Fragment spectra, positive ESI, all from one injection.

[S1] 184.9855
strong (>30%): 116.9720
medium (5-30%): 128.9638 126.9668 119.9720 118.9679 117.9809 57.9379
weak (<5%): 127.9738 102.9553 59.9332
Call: Reads as inorganic or metal-containing ion. Observed at 763 s.

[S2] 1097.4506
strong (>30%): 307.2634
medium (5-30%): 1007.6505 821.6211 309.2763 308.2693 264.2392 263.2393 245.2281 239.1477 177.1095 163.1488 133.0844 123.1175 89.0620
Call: Low-mass fragments fit 163.1488 C12H19+, 123.1175 C9H15+. No formula scored well. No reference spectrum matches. Observed at 767 s.

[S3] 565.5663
strong (>30%): 310.3109 [C20H40NO+] 282.2802 [C18H36NO+]
medium (5-30%): 565.5706 [precursor] 328.3379 327.3377 [C20H43N2O+] 311.3144 309.3251 300.3140 299.3087 283.2841 281.2963 [C18H37N2+]
weak (<5%): 284.2916
Call: [M+H]+ of C36H72N2O2; a weak lead is N-[2-(hexadecanoylamino)ethyl]octadecanamide, CCCCCCCCCCCCCCCCCC(=O)NCCNC(=O)CCCCCCCCCCCCCCC or something close to it. Observed at 786 s.
Possible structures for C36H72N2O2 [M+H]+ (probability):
N-[2-(hexadecanoylamino)ethyl]octadecanamide, CCCCCCCCCCCCCCCCCC(=O)NCCNC(=O)CCCCCCCCCCCCCCC (64%)
other (36%)

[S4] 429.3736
strong (>30%): 165.0911 [C10H13O2+]
medium (5-30%): 429.3723 [precursor] 219.1373 205.1214 191.1062 [C12H15O2+] 177.0907 [C11H13O2+] 166.0959 164.0842 163.1099 149.0970 [C10H13O+] 137.0967 [C9H13O+]
weak (<5%): 233.1551 175.1119 95.0844
Call: Likely formula C29H48O2 ([M+H]+, ion C29H49O2+). Likely class: Prenol lipids. Observed at 792 s.
Possible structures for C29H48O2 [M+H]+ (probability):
C=C(C)CCCC(C)CCCC(C)CCCC1(C)CCc2c(C)c(O)c(C)c(C)c2O1 (30%)
C=C(C)C(CCC(C)CCCC(C)C)CCC1(C)CCc2c(C)c(O)c(C)c(C)c2O1 (3%)
other (67%)

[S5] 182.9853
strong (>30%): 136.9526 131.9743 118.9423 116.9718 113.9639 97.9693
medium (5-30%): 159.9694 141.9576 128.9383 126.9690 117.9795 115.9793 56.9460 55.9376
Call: Reads as inorganic or metal-containing ion. Observed at 804 s.

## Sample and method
Source given for the study: food metagenome
Instrument: maXis
Material: food
Extract: ethanol-water
Method: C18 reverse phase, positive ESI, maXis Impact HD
Dataset: GFOP - Food - Plate1-26;28
